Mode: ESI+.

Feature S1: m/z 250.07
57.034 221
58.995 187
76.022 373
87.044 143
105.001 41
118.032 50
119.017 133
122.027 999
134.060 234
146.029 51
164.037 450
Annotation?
Fragments with one fitting formula: 87.044 C4H7O2+, 57.034 C3H5O+. No formula scored well. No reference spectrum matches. tR 481 s.

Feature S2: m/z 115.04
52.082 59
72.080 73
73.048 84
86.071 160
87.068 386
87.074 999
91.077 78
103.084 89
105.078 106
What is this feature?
No formula scored well. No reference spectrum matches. tR 533 s.

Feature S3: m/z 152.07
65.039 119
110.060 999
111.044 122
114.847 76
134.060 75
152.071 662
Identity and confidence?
Fragments with one fitting formula: 111.044 C6H7O2+, 110.060 C6H8NO+, 65.039 C5H5+. No formula scored well. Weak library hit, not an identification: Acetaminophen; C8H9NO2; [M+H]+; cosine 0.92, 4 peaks. tR 534 s.

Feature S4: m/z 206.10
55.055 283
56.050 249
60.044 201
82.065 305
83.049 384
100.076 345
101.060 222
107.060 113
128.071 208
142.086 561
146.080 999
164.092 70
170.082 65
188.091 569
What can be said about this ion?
Fragments with one fitting formula: 107.060 C6H7N2+, 82.065 C5H8N+, 56.050 C3H6N+, 55.055 C4H7+. No formula scored well. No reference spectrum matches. tR 556 s.

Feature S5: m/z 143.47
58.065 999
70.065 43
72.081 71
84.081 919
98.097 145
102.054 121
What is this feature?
No formula scored well. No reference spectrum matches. tR 572 s.

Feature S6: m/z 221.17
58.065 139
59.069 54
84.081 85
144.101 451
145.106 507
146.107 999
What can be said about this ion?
Fragments with one fitting formula: 58.065 C3H8N+. No formula scored well. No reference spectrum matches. tR 573 s.

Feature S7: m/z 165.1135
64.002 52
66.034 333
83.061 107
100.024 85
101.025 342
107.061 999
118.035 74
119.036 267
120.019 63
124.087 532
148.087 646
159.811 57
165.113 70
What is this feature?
Fragments with one fitting formula: 148.087 C8H10N3+, 124.087 C6H10N3+, 107.061 C6H7N2+, 83.061 C4H7N2+, 66.034 C4H4N+. No formula scored well. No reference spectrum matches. tR 669 s.

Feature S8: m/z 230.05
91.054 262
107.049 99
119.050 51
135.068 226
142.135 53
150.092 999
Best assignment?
Fragments with one fitting formula: 150.092 C9H12NO+, 91.054 C7H7+. Commonly read as 91.054 (benzyl or tropylium), though other structures fit. No formula scored well. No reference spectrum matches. tR 747 s.

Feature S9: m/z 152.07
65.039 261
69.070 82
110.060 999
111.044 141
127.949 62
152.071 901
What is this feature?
Fragments with one fitting formula: 111.044 C6H7O2+, 110.060 C6H8NO+, 69.070 C5H9+, 65.039 C5H5+. No formula scored well. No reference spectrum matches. tR 755 s.

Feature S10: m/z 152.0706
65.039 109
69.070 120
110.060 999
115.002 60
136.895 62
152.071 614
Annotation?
Fragments with one fitting formula: 69.070 C5H9+, 65.039 C5H5+. No formula scored well. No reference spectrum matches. tR 1096 s.

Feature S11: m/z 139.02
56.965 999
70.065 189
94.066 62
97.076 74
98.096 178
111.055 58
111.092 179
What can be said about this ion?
No formula scored well. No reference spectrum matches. tR 1440 s.

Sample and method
Species: Homo sapiens
Mass spectrometer: Q Exactive
Study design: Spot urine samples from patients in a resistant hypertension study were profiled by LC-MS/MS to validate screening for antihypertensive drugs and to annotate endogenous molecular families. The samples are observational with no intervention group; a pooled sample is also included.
Material: urine
Smoking: NonSmoker
Clinical group: resistant hypertension patients
Method: pHILIC, Q Exactive, positive mode MS/MS
Extract: chloroform/methanol/water (1:3:1)
Study: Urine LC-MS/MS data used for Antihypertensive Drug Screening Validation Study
